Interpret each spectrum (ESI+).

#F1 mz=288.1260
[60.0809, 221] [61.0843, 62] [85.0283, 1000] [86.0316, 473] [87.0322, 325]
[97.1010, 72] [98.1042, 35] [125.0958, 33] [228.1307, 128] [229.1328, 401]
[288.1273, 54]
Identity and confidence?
Low-mass fragments fit 97.1010 C7H13+, 85.0283 C4H5O2+, 60.0809 C3H10N+. Often a marker: 85.0283 (the acylcarnitine marker); isomers are possible. No confident formula. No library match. RT 11.1 min.

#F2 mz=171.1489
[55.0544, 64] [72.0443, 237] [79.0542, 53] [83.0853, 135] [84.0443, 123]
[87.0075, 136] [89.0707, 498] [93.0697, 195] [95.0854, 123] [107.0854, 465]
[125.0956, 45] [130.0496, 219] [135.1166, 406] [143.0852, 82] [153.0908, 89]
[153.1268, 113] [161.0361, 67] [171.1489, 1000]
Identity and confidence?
Likely formula C9H18N2O ([M+H]+, ion C9H19N2O+). RT 11.0 min.
Assigned peaks: m/z 55.0544 C4H7+; m/z 72.0443 C3H6NO+ (C6H13N lost); m/z 79.0542 C6H7+ (C3H12N2O lost); m/z 83.0853 C6H11+ (C3H8N2O lost); m/z 84.0443 C4H6NO+ (C5H13N lost); m/z 89.0707 C3H9N2O+ (C6H10 lost); m/z 93.0697 C7H9+ (C2H10N2O lost); m/z 95.0854 C7H11+ (C2H8N2O lost); m/z 107.0854 C8H11+ (CH8N2O lost); m/z 125.0956 C8H13O+ (CH6N2 lost); m/z 171.1489 C9H19N2O+ (precursor)

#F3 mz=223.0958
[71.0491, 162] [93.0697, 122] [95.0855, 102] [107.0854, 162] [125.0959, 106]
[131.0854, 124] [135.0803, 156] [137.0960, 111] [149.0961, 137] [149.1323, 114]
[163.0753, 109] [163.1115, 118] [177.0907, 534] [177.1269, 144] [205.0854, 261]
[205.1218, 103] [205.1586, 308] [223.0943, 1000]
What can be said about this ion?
Precursor loses H2O to 205.0854, CH2O2 to 177.0907, C2H2O3 to 149.0961, C3H2O3 to 137.0960. Low-mass fragments fit 163.1115 C11H15O+, 149.0961 C10H13O+, 137.0960 C9H13O+, 135.0803 C9H11O+, 131.0854 C10H11+, 125.0959 C8H13O+, 107.0854 C8H11+, 95.0855 C7H11+, 93.0697 C7H9+, 71.0491 C4H7O+. No confident formula. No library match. RT 10.9 min.

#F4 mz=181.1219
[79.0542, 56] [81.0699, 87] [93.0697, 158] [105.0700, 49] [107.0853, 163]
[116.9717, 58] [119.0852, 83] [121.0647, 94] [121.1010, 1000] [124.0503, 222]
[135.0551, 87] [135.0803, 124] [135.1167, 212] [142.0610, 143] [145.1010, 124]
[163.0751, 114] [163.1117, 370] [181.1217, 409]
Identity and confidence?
Likely formula C11H16O2 ([M+H]+, ion C11H17O2+). RT 11.1 min.
Assigned peaks: m/z 79.0542 C6H7+; m/z 81.0699 C6H9+; m/z 93.0697 C7H9+ (C4H8O2 lost); m/z 105.0700 C8H9+ (C3H8O2 lost); m/z 107.0853 C8H11+ (C3H6O2 lost); m/z 119.0852 C9H11+ (C2H6O2 lost); m/z 121.0647 C8H9O+ (C3H8O lost); m/z 121.1010 C9H13+ (C2H4O2 lost); m/z 135.0803 C9H11O+ (C2H6O lost); m/z 135.1167 C10H15+ (CH2O2 lost); m/z 145.1010 C11H13+ (2 H2O lost); m/z 163.1117 C11H15O+ (H2O lost); m/z 181.1217 C11H17O2+ (precursor)

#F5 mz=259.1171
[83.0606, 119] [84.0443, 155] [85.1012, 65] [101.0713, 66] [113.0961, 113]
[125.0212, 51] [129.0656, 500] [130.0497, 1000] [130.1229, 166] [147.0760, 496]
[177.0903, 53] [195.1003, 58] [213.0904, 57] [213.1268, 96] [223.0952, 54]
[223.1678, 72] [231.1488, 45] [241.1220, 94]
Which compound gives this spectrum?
The ion is C12H19O6+. This ion alone may not settle the call. Much of the strong signal is not assigned to this ion. RT 10.9 min.

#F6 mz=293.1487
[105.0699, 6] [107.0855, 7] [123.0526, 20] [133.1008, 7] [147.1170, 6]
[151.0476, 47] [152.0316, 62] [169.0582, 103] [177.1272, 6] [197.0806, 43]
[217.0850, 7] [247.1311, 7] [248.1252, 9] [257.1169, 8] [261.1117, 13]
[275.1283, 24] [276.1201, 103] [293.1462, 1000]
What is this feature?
Low-mass fragments fit 147.1170 C11H15+, 133.1008 C10H13+, 107.0855 C8H11+, 105.0699 C8H9+. No confident formula. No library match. RT 11.0 min.

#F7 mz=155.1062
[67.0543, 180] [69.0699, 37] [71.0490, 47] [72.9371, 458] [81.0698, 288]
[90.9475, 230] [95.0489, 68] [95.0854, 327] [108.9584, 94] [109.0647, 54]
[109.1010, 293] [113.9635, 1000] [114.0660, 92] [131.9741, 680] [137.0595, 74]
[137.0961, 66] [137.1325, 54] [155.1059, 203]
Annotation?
Likely formula C9H14O2 ([M+H]+, ion C9H15O2+). Much of the strong signal is not assigned to this ion. RT 10.8 min.

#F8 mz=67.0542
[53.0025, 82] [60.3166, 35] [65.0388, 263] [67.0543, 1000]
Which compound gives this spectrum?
The ion is C5H7+. A better scan would help confirm this. RT 11.0 min.

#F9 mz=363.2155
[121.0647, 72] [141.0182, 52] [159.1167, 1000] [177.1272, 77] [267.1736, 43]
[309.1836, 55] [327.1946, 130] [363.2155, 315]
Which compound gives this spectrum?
[M+H]+ of C21H30O5, probably Hydrocortisone, CC12CCC(=O)C=C1CCC1C2C(O)CC2(C)C1CCC2(O)C(=O)CO. RT 11.0 min.
Ranked candidates for C21H30O5 [M+H]+: Hydrocortisone, CC12CCC(=O)C=C1CCC1C2C(O)CC2(C)C1CCC2(O)C(=O)CO (0.72); CC1CC(=O)C=C2CCC3C(C(O)CC4(C)C3CCC4(O)C(=O)CO)C21 (0.07); CC12CCC(=O)C=C1CCC1C2C(O)CC2(C)C1CCC21OC1(O)CO (0.06); 16alpha-Hydroxycorticosterone, CC12CCC(=O)C=C1CCC1C2C(O)CC2(C)C1CC(O)C2C(=O)CO (0.03); none of these (0.12)
Assigned peaks: m/z 121.0647 C8H9O+; m/z 141.0182 C6H5O4+; m/z 159.1167 C12H15+; m/z 177.1272 C12H17O+; m/z 267.1736 C19H23O+ (C2H8O4 lost); m/z 309.1836 C21H25O2+ (3 H2O lost); m/z 327.1946 C21H27O3+ (2 H2O lost); m/z 363.2155 C21H31O5+ (precursor)

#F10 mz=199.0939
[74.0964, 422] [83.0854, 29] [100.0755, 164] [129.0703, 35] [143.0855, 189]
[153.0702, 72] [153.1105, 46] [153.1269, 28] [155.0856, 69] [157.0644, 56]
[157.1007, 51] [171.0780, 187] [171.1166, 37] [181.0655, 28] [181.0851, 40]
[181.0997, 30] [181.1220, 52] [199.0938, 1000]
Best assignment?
Low-mass fragments fit 83.0854 C6H11+. No confident formula. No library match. RT 10.9 min.

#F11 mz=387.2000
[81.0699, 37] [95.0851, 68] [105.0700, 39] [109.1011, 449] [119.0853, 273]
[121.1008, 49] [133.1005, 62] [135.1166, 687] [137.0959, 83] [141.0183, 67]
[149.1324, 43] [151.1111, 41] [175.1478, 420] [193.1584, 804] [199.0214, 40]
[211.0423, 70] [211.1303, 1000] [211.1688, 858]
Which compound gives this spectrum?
Likely formula C19H30O8 ([M+H]+, ion C19H31O8+). RT 10.9 min.
Assigned peaks: m/z 95.0851 C7H11+; m/z 109.1011 C8H13+; m/z 119.0853 C9H11+; m/z 121.1008 C9H13+; m/z 133.1005 C10H13+; m/z 135.1166 C10H15+; m/z 137.0959 C9H13O+; m/z 141.0183 C6H5O4+; m/z 149.1324 C11H17+; m/z 151.1111 C10H15O+; m/z 175.1478 C13H19+; m/z 193.1584 C13H21O+; m/z 211.1688 C13H23O2+

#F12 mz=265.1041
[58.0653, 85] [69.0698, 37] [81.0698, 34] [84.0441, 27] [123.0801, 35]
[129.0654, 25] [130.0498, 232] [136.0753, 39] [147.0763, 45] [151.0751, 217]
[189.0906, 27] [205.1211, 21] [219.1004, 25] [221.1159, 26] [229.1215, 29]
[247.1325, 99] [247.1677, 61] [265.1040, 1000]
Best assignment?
Tentative composition C12H18NaO5+. This ion alone may not settle the call. RT 11.1 min.

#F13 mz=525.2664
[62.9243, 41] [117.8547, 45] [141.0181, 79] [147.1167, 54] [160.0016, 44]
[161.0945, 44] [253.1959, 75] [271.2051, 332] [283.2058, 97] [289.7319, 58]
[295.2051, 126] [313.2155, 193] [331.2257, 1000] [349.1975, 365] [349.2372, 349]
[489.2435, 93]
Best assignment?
Likely formula C27H40O10 ([M+H]+, ion C27H41O10+). Likely class: Steroids and steroid derivatives. RT 11.0 min.
Ranked candidates for C27H42O11 [M+H-H2O]+: Cortolone-3-glucuronide, CC12CC(OC3OC(C(=O)O)C(O)C(O)C3O)CCC1CCC1C2C(=O)CC2(C)C1CCC2(O)C(O)CO (0.10); none of these (0.90)
Assigned peaks: m/z 141.0181 C6H5O4+; m/z 147.1167 C11H15+; m/z 271.2051 C19H27O+; m/z 283.2058 C20H27O+; m/z 295.2051 C21H27O+; m/z 313.2155 C21H29O2+; m/z 331.2257 C21H31O3+; m/z 349.2372 C21H33O4+

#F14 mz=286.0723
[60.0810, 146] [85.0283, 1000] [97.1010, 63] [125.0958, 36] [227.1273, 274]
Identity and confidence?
Low-mass fragments fit 97.1010 C7H13+, 85.0283 C4H5O2+, 60.0810 C3H10N+. Often a marker: 85.0283 (the acylcarnitine marker); isomers are possible. No confident formula. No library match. RT 11.1 min.

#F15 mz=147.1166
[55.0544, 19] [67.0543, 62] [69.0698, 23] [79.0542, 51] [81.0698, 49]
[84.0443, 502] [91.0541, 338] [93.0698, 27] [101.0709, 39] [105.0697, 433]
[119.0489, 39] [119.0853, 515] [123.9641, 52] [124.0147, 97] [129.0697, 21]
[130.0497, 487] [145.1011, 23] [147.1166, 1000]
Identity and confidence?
Tentative composition C11H15+. RT 11.0 min.
Assigned peaks: m/z 67.0543 C5H7+ (C6H8 lost); m/z 69.0698 C5H9+ (C6H6 lost); m/z 79.0542 C6H7+ (C5H8 lost); m/z 81.0698 C6H9+ (C5H6 lost); m/z 91.0541 C7H7+ (C4H8 lost); m/z 93.0698 C7H9+ (C4H6 lost); m/z 105.0697 C8H9+ (C3H6 lost); m/z 119.0853 C9H11+ (C2H4 lost); m/z 147.1166 C11H15+ (precursor)

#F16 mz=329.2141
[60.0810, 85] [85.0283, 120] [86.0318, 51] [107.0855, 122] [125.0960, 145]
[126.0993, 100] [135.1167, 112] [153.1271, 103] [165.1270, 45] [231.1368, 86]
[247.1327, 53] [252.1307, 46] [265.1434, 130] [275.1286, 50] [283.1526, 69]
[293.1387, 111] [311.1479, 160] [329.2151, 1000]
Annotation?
Tentative composition C17H30NO5+. The selected precursor is its M+1 isotope peak. RT 11.0 min.

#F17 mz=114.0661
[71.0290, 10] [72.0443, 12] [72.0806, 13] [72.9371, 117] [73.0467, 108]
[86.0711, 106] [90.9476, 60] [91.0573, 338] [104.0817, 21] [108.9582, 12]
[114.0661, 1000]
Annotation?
Tentative composition C4H8N3O+. This spectrum alone may not be enough to confirm it. RT 10.9 min.

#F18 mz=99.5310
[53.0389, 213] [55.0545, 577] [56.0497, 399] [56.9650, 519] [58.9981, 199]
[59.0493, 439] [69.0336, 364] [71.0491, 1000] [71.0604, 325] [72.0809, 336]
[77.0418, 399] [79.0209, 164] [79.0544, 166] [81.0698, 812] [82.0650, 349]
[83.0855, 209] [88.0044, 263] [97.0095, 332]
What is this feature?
No confident formula. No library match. RT 11.1 min.

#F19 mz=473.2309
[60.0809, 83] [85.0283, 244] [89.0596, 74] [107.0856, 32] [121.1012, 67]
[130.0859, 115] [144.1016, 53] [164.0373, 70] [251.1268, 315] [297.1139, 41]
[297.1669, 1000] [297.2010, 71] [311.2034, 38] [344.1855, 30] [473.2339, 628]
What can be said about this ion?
Low-mass fragments fit 144.1016 C7H14NO2+, 130.0859 C6H12NO2+, 121.1012 C9H13+, 89.0596 C4H9O2+, 85.0283 C4H5O2+, 60.0809 C3H10N+. Often a marker: 85.0283 (the acylcarnitine marker); isomers are possible. Candidate ion formulas, none certain: C22H37N2O7S+, score 0.24. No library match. RT 10.9 min.

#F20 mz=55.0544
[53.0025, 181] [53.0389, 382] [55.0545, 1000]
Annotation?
The ion is C4H7+. Possibly formed in the source. RT 11.1 min.

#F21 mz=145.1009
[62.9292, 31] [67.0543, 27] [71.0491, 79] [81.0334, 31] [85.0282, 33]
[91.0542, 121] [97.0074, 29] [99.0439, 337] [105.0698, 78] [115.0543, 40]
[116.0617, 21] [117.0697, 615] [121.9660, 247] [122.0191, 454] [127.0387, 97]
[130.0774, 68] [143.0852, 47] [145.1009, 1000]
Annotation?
Tentative composition C11H13+. RT 10.8 min.

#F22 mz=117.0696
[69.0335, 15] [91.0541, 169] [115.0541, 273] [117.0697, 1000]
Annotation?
The ion is C9H9+. RT 10.8 min.

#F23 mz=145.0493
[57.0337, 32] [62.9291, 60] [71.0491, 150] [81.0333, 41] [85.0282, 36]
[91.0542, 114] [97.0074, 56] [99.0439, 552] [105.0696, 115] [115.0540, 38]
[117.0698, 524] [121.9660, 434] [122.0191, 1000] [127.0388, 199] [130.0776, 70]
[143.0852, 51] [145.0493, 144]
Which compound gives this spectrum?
The ion is C6H9O4+. RT 11.0 min.

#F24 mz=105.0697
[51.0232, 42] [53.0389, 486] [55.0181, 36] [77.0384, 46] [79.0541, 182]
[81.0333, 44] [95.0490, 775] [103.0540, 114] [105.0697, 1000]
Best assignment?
The ion is C8H9+. RT 10.9 min.

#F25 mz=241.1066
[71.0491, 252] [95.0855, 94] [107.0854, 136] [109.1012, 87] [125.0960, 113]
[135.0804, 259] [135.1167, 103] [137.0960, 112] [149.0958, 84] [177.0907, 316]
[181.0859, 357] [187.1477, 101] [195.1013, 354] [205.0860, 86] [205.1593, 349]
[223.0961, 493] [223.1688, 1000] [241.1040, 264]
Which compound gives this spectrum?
Likely formula C12H16O5 ([M+H]+, ion C12H17O5+). RT 10.9 min.
Assigned peaks: m/z 71.0491 C4H7O+; m/z 95.0855 C7H11+; m/z 107.0854 C8H11+; m/z 109.1012 C8H13+; m/z 125.0960 C8H13O+; m/z 135.0804 C9H11O+; m/z 135.1167 C10H15+; m/z 137.0960 C9H13O+; m/z 149.0958 C10H13O+ (C2H4O4 lost); m/z 177.0907 C11H13O2+ (CH2O2 + H2O lost); m/z 181.0859 C10H13O3+ (C2H4O2 lost); m/z 195.1013 C11H15O3+ (CH2O2 lost); m/z 205.0860 C12H13O3+ (2 H2O lost); m/z 223.0961 C12H15O4+ (H2O lost); m/z 241.1040 C12H17O5+ (precursor)

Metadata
Organism or sample type: Homo sapiens
Preparation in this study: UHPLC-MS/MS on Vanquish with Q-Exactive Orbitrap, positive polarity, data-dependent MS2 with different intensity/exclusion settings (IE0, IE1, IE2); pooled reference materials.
This injection: method: LC-MS/MS positive, data-dependent MS2 setting IE2; material: urine; treatment: nonsmokers
Dataset: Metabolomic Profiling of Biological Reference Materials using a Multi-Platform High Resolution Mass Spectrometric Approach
Tags: Metabolomics, Biofluid
